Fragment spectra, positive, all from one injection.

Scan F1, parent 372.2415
89.043|100[C4H9S+] 105.037|66[C4H9OS+] 89.060|33[C4H9O2+] 87.027|30[C4H7S+] 337.205|24[C16H33O5S+ (loss of H2O + NH3)] 145.122|19[C8H17O2+] 337.165|12 305.139|11 323.113|10 323.150|10 277.108|9 277.144|8 217.122|7 101.097|7[C6H13O+] 217.086|7 259.134|7 355.176|7 249.150|7 295.118|6 295.155|6 309.171|6 291.160|6 263.128|6 319.155|6 245.117|6 263.092|6 245.080|6 355.138|6
Assignment: Ion C16H38NO6S+, likely [M+NH4]+ of C16H34O6S; structure open. Confidence 0.82. Observed at 418 s.

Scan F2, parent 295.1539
295.154|100[C16H23O5+ (precursor)] 179.070|90[C10H11O3+] 211.097|80[C11H15O4+ (loss of C5H8O)] 217.122|52[C14H17O2+ (loss of C2H6O3)] 263.128|51[C15H19O4+ (loss of CH4O)] 151.075|45[C9H11O2+] 235.133|40[C14H19O3+ (loss of C2H4O2)] 277.143|36[C16H21O4+ (loss of H2O)] 189.127|30[C13H17O+] 165.091|29[C10H13O2+] 203.107|29[C13H15O2+ (loss of C3H8O3)] 175.112|28[C12H15O+] 231.138|27[C15H19O2+ (loss of CH2O2 + H2O)] 249.149|27[C15H21O3+ (loss of CH2O2)] 175.075|26[C11H11O2+] 245.117|25 214.159|25 207.065|24[C11H11O4+ (loss of C5H12O)] 105.070|24[C8H9+] 235.096|23 259.133|23[C16H19O3+ (loss of 2 H2O)] 111.045|22[C6H7O2+] 153.091|22[C9H13O2+] 189.091|21[C12H13O2+] 83.050|21[C5H7O+] 121.101|19[C9H13+] 203.069|19 173.096|18[C12H13O+]
Assignment: Ion C16H23O5+, likely [M+H]+ of C16H22O5; structure open. Confidence 0.76. Observed at 415 s.

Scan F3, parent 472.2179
405.154|100 377.160|99[C20H25O7+ (loss of C2H9NO3)] 423.168|94 359.149|86[C20H23O6+] 437.182|84[C22H29O9+ (loss of H2O + NH3)] 345.134|80[C19H21O6+] 317.139|66 299.129|54 419.164|53 363.144|53[C19H23O7+] 285.112|53 327.123|51[C19H19O5+] 391.135|49 373.126|48 387.141|47 303.123|46 215.107|43[C14H15O2+] 395.173|43 331.118|42 331.154|42[C19H23O5+] 229.122|39[C15H17O2+] 313.107|39 243.101|39 313.144|38[C19H21O4+] 257.117|37[C16H17O3+] 109.065|37[C7H9O+] 137.060|37[C8H9O2+] 203.107|37[C13H15O2+]
Assignment: Ion C22H34NO10+, likely [M+NH4]+ of C22H30O10; structure open. Confidence 0.96. Observed at 419 s.

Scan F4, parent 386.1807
337.128|100 291.123|97[C16H19O5+ (loss of C2H9NO3)] 351.143|81 319.118|68[C17H19O6+ (loss of CH9NO2)] 351.180|60 309.133|60[C16H21O6+ (loss of C2H7NO2)] 231.102|59 259.097|57[C15H15O4+] 369.154|55 203.107|52[C13H15O2+] 245.117|49[C15H17O3+] 277.107|49[C15H17O5+] 273.112|46[C16H17O4+] 323.149|45 263.128|44[C15H19O4+] 319.154|42 273.148|42 249.112|41[C14H17O4+] 291.159|39 305.138|39 217.086|39 305.102|37[C16H17O6+ (loss of C2H11NO2)] 333.170|37 277.143|36 217.122|33[C14H17O2+] 215.107|32 213.092|31 305.175|30
Assignment: Ion formula C18H28NO8+; adduct and structure open. Confidence 1.00. Observed at 421 s.

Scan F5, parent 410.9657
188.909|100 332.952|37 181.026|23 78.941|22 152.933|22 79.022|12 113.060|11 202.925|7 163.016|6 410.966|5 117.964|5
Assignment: Reads as inorganic or metal-containing ion. Confidence 0.80. Observed at 408 s.

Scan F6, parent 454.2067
419.164|100 387.142|80 405.155|78[C21H25O8+ (loss of CH7NO)] 359.149|74[C20H23O6+ (loss of C2H9NO3)] 341.139|63[C20H21O5+] 437.180|61 373.164|58 313.144|53[C19H21O4+] 327.123|52[C19H19O5+] 299.129|50 391.173|50 401.204|46 419.211|43 377.160|42[C20H25O7+ (loss of C2H7NO2)] 331.155|41[C19H23O5+] 401.151|40 253.123|36 341.176|35[C21H25O4+] 281.118|35 271.134|33[C17H19O3+] 257.117|33 267.139|33 373.203|32 109.065|30[C7H9O+] 295.134|29[C19H19O3+] 215.107|29[C14H15O2+] 229.123|29[C15H17O2+] 345.165|28
Assignment: Ion C22H32NO9+, likely [M+NH4]+ of C22H28O9; structure open. Confidence 0.98. Observed at 420 s.

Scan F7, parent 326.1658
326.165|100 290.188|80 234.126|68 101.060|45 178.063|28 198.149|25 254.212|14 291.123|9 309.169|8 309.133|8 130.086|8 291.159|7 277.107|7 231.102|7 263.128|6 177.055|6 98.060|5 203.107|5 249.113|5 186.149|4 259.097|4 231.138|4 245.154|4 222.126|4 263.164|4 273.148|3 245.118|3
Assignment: Small ions: 101.060 C5H9O2+, 98.060 C5H8NO+. Observed at 409 s.

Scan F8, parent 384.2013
349.164|100 367.175|64 289.143|62[C17H21O4+ (loss of C2H9NO3)] 335.149|60[C18H23O6+ (loss of CH7NO)] 317.139|58[C18H21O5+ (loss of CH9NO2)] 321.170|51[C18H25O5+ (loss of CH5NO2)] 303.159|49[C18H23O4+ (loss of CH7NO3)] 271.133|47[C17H19O3+] 331.154|45 289.107|43[C16H17O5+ (loss of C3H13NO2)] 335.112|43 367.137|39 243.138|39[C16H19O2+] 307.154|38 229.122|35 349.127|32 321.133|31 307.118|31[C16H19O6+ (loss of C3H11NO)] 257.117|30[C16H17O3+] 261.112|29 215.107|29 275.128|28[C16H19O4+] 317.102|27 229.087|26 275.092|26 261.148|26[C16H21O3+] 201.091|25[C13H13O2+] 157.101|24[C12H13+]
Assignment: Ion C19H30NO7+, likely [M+NH4]+ of C19H26O7; structure open. Confidence 1.00. Observed at 414 s.

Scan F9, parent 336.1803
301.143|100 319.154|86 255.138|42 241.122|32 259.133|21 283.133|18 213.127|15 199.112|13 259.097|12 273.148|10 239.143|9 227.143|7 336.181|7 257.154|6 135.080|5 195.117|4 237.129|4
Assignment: Ion C18H26NO5+, likely [M+NH4]+ of C18H22O5; structure open. Observed at 419 s.

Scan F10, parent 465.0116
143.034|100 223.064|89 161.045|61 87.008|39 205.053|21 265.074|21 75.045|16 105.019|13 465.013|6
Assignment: Small ions: 143.034 C6H7O4+, 105.019 C3H5O4+, 87.008 C3H3O3+, 75.045 C3H7O2+. Observed at 403 s.

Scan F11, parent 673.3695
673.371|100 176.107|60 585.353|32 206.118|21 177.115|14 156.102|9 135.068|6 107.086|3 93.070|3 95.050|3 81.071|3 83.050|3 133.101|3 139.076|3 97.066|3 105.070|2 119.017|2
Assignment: Small ions: 107.086 C8H11+, 95.050 C6H7O+, 93.070 C7H9+. Observed at 413 s.

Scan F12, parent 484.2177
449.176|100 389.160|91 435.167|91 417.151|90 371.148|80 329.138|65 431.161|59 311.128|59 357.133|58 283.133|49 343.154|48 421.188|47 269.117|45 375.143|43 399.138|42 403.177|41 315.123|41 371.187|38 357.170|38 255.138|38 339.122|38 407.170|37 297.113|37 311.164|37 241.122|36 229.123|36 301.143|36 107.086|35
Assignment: Ion C23H34NO10+, likely [M+NH4]+ of C23H30O10; structure open. Observed at 417 s.

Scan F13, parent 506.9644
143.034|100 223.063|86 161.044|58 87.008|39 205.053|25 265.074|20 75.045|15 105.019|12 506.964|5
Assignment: Small ions: 105.019 C3H5O4+, 87.008 C3H3O3+, 75.045 C3H7O2+. Observed at 417 s.

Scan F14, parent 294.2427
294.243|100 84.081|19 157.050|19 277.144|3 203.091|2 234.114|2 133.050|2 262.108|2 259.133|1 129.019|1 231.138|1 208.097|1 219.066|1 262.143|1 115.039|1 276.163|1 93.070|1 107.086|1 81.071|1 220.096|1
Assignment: Tentative composition C18H32NO2+. This spectrum alone may not be enough to confirm it. Observed at 405 s.

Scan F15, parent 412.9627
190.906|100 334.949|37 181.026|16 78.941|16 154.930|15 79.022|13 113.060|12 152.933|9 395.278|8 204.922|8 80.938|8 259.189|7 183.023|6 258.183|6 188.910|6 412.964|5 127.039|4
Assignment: Reads as inorganic or metal-containing ion. Confidence 0.80. Observed at 408 s.

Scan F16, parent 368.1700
262.107|100[C14H16NO4+] 294.134|21 333.170|17 287.164|17 260.201|14 368.171|9[C18H26NO7+ (precursor)] 351.180|8 336.145|8[C17H22NO6+ (loss of CH4O)] 220.097|7[C12H14NO3+] 304.118|6[C16H18NO5+ (loss of C2H8O2)] 351.143|6 315.159|6 305.175|5 333.133|4
Assignment: Tentative composition C18H26NO7+. Confidence 0.62. Observed at 420 s.

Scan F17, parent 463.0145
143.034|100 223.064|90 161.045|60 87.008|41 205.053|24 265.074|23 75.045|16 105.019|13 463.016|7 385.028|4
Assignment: Small ions: 105.019 C3H5O4+, 87.008 C3H3O3+, 75.045 C3H7O2+. Observed at 403 s.

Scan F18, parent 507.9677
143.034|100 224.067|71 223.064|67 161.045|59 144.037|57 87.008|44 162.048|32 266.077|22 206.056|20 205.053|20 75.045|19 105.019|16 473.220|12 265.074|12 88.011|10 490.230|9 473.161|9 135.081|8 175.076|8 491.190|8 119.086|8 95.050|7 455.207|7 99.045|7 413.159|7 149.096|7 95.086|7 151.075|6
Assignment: Small ions: 149.096 C10H13O+, 143.034 C6H7O4+, 135.081 C9H11O+, 119.086 C9H11+, 105.019 C3H5O4+, 99.045 C5H7O2+, 95.086 C7H11+, 95.050 C6H7O+, 87.008 C3H3O3+, 75.045 C3H7O2+. Observed at 421 s.

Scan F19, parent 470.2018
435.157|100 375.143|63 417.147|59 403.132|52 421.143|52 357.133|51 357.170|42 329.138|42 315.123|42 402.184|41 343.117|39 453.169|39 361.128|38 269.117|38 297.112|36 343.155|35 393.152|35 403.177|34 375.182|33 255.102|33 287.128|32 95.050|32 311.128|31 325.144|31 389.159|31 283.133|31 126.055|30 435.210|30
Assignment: Ion formula C22H32NO10+; adduct and structure open. Observed at 413 s.

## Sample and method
Source given for the study: environmental samples
MS platform: Q Exactive
Sample: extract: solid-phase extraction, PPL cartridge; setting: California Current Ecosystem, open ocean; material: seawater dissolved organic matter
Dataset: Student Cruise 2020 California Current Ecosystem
Keywords: DOM, Ocean, CCE
Repository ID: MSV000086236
